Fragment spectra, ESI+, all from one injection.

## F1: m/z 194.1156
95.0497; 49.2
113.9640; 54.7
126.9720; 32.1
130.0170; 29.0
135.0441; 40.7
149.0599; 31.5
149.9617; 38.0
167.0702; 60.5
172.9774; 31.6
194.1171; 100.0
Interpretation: Reads as inorganic or metal-containing ion. A better scan would help confirm this. Confidence 0.78. It comes off at 4.9 min.

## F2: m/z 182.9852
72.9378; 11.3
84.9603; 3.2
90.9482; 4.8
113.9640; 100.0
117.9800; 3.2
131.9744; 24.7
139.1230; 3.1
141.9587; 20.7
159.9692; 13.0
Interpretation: Reads as inorganic or metal-containing ion. Confidence 0.80. It comes off at 4.9 min.

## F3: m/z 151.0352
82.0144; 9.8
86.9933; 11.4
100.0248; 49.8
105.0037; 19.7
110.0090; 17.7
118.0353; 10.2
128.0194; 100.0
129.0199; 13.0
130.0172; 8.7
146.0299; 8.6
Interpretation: Probably not a sample metabolite as such: magnesium adduct ion, MgC5H7N2O2+. Confidence 0.79. It comes off at 4.8 min.

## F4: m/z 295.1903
57.0707; 39.9 [C4H9+]
80.9485; 34.7
81.0705; 42.7 [C6H9+]
83.0861; 39.2 [C6H11+]
85.0290; 80.0 [C4H5O2+]
90.9772; 100.0
95.0860; 47.5 [C7H11+]
158.9643; 33.8
175.1118; 32.9 [C12H15O+]
221.1173; 82.1 [C13H17O3+ (loss of C4H10O)]
Interpretation: Tentative composition C17H27O4+. Confidence 0.75. It comes off at 4.8 min.

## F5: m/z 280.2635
57.0707; 41.5 [C4H9+]
67.0550; 56.1 [C5H7+]
69.0706; 74.2 [C5H9+]
81.0705; 100.0 [C6H9+]
83.0861; 64.8 [C6H11+]
95.0860; 100.0 [C7H11+]
97.1017; 59.7 [C7H13+]
109.1016; 69.5 [C8H13+]
245.2264; 51.1 [C18H29+ (loss of H2O + NH3)]
263.2373; 37.3 [C18H31O+ (loss of NH3)]
Interpretation: Tentatively the lipid FA 18:2 amide (C18H33NO, [M+H]+). Confidence 0.66. It comes off at 5.1 min.

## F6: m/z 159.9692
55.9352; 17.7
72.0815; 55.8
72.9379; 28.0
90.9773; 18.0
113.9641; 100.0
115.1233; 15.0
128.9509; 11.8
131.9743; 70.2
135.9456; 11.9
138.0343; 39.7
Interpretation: Reads as inorganic or metal-containing ion. Confidence 0.80. It comes off at 4.8 min.

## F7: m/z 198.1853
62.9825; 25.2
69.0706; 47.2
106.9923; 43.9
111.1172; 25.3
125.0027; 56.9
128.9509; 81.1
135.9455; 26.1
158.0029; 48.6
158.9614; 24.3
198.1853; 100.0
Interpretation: Reads as inorganic or metal-containing ion. A better scan would help confirm this. Confidence 0.78. It comes off at 4.8 min.

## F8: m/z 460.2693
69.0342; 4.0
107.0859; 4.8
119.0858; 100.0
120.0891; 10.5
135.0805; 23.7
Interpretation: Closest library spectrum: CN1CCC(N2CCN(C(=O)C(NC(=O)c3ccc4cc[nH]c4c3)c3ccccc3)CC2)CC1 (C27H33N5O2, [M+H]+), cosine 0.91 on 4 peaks; too weak to name it. Candidate ion formulas, none certain: C26H38NO6+, score 0.78. Assuming C26H38NO6+: main product ions: 135.0805 C9H11O+, 119.0858 C9H11+, 107.0859 C8H11+. It comes off at 4.8 min.

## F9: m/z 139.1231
56.9656; 12.6
70.0659; 8.4 [C4H8N+ (loss of C4H7N)]
72.9378; 6.8
74.0971; 31.8 [C4H12N+ (loss of C4H3N)]
97.0766; 4.8 [C5H9N2+ (loss of C3H6)]
98.0969; 11.3 [C6H12N+ (loss of C2H3N)]
111.0921; 5.8 [C6H11N2+ (loss of C2H4)]
113.9640; 12.0
116.9723; 10.0
139.1231; 100.0 [C8H15N2+ precursor]
Interpretation: Tentative composition C8H15N2+. The call may need more than this one scan. Confidence 0.73. It comes off at 4.9 min.

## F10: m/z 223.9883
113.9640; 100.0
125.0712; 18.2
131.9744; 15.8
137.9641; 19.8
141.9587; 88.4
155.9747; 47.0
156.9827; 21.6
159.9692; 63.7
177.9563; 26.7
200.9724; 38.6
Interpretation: Reads as inorganic or metal-containing ion. Confidence 0.80. It comes off at 5.1 min.

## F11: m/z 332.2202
57.0707; 14.1 [C4H9+]
67.0550; 11.9 [C5H7+]
81.0705; 21.9 [C6H9+]
93.0705; 9.9 [C7H9+]
128.9538; 12.0
149.0596; 15.4 [C9H9O2+]
199.0967; 9.3
279.2318; 14.5 [C18H31O2+ (loss of NNaO)]
314.2087; 19.5
332.2194; 100.0 [C18H31NNaO3+ precursor]
Interpretation: Tentative composition C18H31NNaO3+. A better scan would help confirm this. Confidence 0.79. It comes off at 4.9 min.

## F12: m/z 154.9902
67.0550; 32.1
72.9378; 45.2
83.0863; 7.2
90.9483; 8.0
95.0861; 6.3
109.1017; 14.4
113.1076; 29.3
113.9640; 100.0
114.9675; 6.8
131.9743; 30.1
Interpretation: Probably not a sample metabolite as such: iron adduct ion, FeC4H7N2O+. Confidence 0.94. It comes off at 5.1 min.

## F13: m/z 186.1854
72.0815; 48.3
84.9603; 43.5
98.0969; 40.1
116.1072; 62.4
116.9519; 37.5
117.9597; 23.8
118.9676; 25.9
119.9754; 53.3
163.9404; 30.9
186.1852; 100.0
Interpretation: Ion formula C11H24NO+; adduct and structure open. Much of the strong signal is not assigned to this ion. It comes off at 4.9 min.

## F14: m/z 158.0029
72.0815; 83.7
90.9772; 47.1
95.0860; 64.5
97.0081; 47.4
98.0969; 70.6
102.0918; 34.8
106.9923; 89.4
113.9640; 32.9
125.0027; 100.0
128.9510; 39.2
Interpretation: No annotation. It comes off at 4.8 min.

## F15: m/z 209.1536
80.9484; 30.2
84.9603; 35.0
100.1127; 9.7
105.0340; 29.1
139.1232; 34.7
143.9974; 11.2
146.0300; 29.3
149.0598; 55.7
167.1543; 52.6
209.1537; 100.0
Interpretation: Ion formula C13H21O2+; adduct and structure open. A better scan would help confirm this. Much of the strong signal is not assigned to this ion. It comes off at 5.0 min.

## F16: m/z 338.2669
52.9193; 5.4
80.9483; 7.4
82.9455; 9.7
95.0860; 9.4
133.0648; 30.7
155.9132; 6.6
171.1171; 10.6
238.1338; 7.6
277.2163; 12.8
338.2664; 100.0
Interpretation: Ion formula C18H37NNaO3+; adduct and structure open. Another ion of the same compound would help confirm this. It comes off at 4.9 min.

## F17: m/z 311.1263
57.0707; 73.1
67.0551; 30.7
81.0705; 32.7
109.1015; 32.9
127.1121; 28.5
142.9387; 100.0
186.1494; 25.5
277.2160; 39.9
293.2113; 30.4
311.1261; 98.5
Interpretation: Low-mass fragments fit 127.1121 C8H15O+, 109.1015 C8H13+, 81.0705 C6H9+. It comes off at 5.1 min.

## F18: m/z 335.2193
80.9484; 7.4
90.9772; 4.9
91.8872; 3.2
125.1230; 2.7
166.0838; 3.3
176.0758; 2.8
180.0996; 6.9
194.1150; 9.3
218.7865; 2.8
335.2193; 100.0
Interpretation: Ion formula C18H32NaO4+; adduct and structure open. Another ion of the same compound would help confirm this. It comes off at 4.8 min.

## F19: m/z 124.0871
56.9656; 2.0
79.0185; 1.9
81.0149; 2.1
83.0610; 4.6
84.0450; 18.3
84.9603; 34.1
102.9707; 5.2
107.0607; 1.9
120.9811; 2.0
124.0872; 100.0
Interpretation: Tentative composition C6H10N3+. A better scan would help confirm this. It comes off at 4.9 min.

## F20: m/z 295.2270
57.0707; 42.3 [C4H9+]
71.0862; 30.4 [C5H11+]
80.9484; 34.2
81.0705; 57.2 [C6H9+]
83.0862; 33.5 [C6H11+]
90.9771; 100.0
93.0704; 38.5 [C7H9+]
95.0860; 38.9 [C7H11+]
121.1013; 36.6 [C9H13+]
277.2155; 32.7
Interpretation: Ion C18H31O3+, likely [M+H]+ of C18H30O3; structure open. Confidence 0.83. It comes off at 4.8 min.

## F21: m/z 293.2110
71.0863; 16.4 [C5H11+]
80.9485; 26.6
81.0706; 22.1 [C6H9+]
90.9772; 80.3
95.0496; 37.9 [C6H7O+]
95.0861; 19.3 [C7H11+]
151.1119; 100.0 [C10H15O+]
158.9641; 28.3
277.2162; 26.5
293.2113; 45.9 [C18H29O3+ precursor]
Interpretation: Ion formula C18H29O3+; adduct and structure open. A better scan would help confirm this. Confidence 0.98. It comes off at 5.2 min.

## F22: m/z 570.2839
67.0550; 37.4 [C5H7+]
79.0549; 32.2 [C6H7+]
81.0705; 35.4 [C6H9+]
91.0548; 41.9 [C7H7+]
93.0704; 33.3 [C7H9+]
95.0860; 23.9 [C7H11+]
105.0703; 23.3 [C8H9+]
184.0734; 25.3 [C5H15NO4P+]
385.2736; 100.0 [C25H37O3+]
386.2773; 33.4
Interpretation: Probably LPS 22:6, C28H44NO9P, as [M+H]+. Confidence 0.87. It comes off at 5.0 min.

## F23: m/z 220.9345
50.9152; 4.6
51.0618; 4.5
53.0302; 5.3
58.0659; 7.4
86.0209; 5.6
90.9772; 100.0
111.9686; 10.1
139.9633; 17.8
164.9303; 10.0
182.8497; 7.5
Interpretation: Reads as inorganic or metal-containing ion. Confidence 0.80. It comes off at 5.2 min.

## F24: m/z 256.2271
69.0706; 67.4 [C5H9+]
81.0705; 65.7 [C6H9+]
83.0861; 38.6 [C6H11+]
95.0861; 100.0 [C7H11+]
97.1016; 68.5 [C7H13+]
109.1015; 63.1 [C8H13+]
121.1013; 47.4 [C9H13+]
203.1797; 34.3 [C15H23+ (loss of 2 H2O + NH3)]
221.1898; 39.6 [C15H25O+ (loss of H2O + NH3)]
240.0970; 42.8
Interpretation: Ion C15H30NO2+, likely [M+NH4]+ of C15H26O2; structure open. Confidence 0.86. It comes off at 4.7 min.

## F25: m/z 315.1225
105.0339; 15.6 [C7H5O+ benzoyl]
149.0598; 100.0 [C9H9O2+ (*CCOC(=O)c1ccccc1)]
150.0631; 10.8
Interpretation: Likely Diethylene glycol dibenzoate, O=C(OCCOCCOC(=O)c1ccccc1)c1ccccc1 (C18H18O5, [M+H]+). Confidence 0.84. It comes off at 5.0 min.
Ranked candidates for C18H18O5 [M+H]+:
  Diethylene glycol dibenzoate, O=C(OCCOCCOC(=O)c1ccccc1)c1ccccc1, p=0.84
  something else, p=0.16

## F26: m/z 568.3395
67.0549; 24.0 [C5H7+]
79.0549; 19.3 [C6H7+]
81.0705; 20.3 [C6H9+]
88.0399; 86.0 [C3H6NO2+]
91.0547; 28.4 [C7H7+]
93.0704; 27.2 [C7H9+]
98.9846; 28.3 [H4O4P+]
106.0503; 43.1 [C3H8NO3+]
184.0734; 100.0 [C5H15NO4P+]
385.2736; 42.6 [C25H37O3+]
Interpretation: Ion C30H51NO7P+, likely [M+H]+ of C30H50NO7P; structure open. Likely class: Glycerophospholipids. Confidence 0.79. It comes off at 5.1 min.

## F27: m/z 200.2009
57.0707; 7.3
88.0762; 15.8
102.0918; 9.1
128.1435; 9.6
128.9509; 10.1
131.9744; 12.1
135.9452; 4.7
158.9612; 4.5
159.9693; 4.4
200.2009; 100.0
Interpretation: Ion C12H26NO+, likely [M+H]+ of C12H25NO; structure open. It comes off at 5.2 min.

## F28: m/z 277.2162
67.0550; 46.7 [C5H7+]
80.9485; 100.0
81.0706; 90.1 [C6H9+]
93.0704; 53.7 [C7H9+]
95.0860; 70.1 [C7H11+]
107.0859; 41.0 [C8H11+]
121.1014; 44.7 [C9H13+]
135.1170; 40.9 [C10H15+]
219.0570; 50.8
277.2160; 61.0 [C18H29O2+ precursor]
Interpretation: Ion formula C18H29O2+; adduct and structure open. Possibly formed in the source. Confidence 1.00. It comes off at 4.8 min.

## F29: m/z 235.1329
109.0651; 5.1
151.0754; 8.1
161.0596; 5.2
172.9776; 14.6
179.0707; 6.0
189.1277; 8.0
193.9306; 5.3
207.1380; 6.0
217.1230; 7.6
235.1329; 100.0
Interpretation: Ion formula C14H19O3+; adduct and structure open. It comes off at 4.8 min.

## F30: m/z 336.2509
180.0995; 32.6 [C8H15NNaO2+]
181.1028; 3.2
194.1152; 14.0 [C9H17NNaO2+]
195.1186; 1.4
336.2508; 100.0 [C18H35NNaO3+ precursor]
Interpretation: Tentative composition C18H35NNaO3+. A better scan would help confirm this. Confidence 0.69. It comes off at 4.7 min.

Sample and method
Sample origin: Homo sapiens
Instrument: Q Exactive
Study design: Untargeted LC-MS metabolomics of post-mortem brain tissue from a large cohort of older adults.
Material: brain tissue
Dataset: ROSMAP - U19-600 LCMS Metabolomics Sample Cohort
